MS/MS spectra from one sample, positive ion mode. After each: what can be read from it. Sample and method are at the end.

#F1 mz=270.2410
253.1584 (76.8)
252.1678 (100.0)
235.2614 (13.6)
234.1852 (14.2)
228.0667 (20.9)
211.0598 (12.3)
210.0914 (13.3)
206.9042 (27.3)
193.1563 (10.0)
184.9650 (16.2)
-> Tentative composition C16H32NO2+. Some main peaks are unassigned, so the spectrum may be mixed. RT 2300 s.

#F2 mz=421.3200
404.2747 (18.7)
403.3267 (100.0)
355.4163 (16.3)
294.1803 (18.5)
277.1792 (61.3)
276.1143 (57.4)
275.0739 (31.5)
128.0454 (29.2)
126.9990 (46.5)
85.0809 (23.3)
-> Formula: undetermined. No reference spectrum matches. RT 2314 s.

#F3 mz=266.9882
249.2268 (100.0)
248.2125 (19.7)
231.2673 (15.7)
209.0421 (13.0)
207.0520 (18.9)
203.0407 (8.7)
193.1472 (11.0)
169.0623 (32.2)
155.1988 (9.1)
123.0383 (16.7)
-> Reads as inorganic or metal-containing ion. A better scan would help confirm this. Estimated probability 0.78. RT 2333 s.

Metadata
Source: Homo sapiens
MS platform: LTQ Orbitrap Velos
Study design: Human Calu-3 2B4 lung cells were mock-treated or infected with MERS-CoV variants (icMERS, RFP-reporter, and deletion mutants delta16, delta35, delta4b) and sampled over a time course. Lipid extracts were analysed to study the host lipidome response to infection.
Method: lipidomics, positive mode
Material: Calu-3 2B4 cells
Time: 0 hours
Treatment: MERS-CoV delta35 mutant infection
Data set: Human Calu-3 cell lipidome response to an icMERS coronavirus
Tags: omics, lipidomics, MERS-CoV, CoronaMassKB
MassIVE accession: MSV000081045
